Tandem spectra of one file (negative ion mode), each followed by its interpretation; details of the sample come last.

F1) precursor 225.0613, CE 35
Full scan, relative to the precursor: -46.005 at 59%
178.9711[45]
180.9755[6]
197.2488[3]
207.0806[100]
Ion formula probably C7H13O8-. Some main peaks are unassigned, so the spectrum may be mixed. Elutes at 75.3 min.

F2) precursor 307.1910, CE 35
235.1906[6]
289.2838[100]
Ion formula probably C18H27O4-. Some main peaks are unassigned, so the spectrum may be mixed. Elutes at 72.0 min.

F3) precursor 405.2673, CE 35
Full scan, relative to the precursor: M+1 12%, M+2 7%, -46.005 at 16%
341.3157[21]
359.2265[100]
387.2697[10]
Neutral losses: C2H6O to 359.2265. Tentative formulas, best first: C21H41O5S- (score 0.13, explains 36%). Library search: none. Elutes at 73.9 min.

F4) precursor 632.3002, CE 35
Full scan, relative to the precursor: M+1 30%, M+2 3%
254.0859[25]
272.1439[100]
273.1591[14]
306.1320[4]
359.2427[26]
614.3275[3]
No formula scored well. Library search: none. Elutes at 67.5 min.

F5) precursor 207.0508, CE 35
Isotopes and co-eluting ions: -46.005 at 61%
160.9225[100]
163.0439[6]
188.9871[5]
Ion formula probably C7H11O7-. Some main peaks are unassigned, so the spectrum may be mixed. Elutes at 69.1 min.

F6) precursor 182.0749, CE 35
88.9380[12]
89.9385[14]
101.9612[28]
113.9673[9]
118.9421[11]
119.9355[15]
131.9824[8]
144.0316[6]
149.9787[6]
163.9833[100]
Ion formula probably C6H13O6-. What was isolated is the M+1 isotope of that ion. The spectrum may be mixed. Elutes at 68.4 min.

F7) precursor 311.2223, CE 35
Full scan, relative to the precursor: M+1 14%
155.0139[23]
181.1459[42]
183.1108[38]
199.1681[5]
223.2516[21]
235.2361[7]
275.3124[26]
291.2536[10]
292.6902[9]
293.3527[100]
Ion formula probably C18H31O4-. Some main peaks are unassigned, so the spectrum may be mixed. Elutes at 74.2 min.

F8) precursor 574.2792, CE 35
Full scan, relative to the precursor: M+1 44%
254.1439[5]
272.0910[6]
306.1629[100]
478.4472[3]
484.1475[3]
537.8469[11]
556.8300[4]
Tentative formulas, best first: C27H45NO10P- (score 0.63, explains 51%). If right, neutral C27H46NO10P, [M-H]-. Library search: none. Elutes at 68.5 min.

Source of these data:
Listed for the study as a whole: Petroselinum crispum, blank sample
Instrument: LTQ-FT (Thermo Fisher Scientific)
Sample metadata: tissue: shoot; organism: Petroselinum crispum; treatment: cultivation shelf grown; cultivar: Paramount
Dataset: LC-MS analysis of parsley
Repository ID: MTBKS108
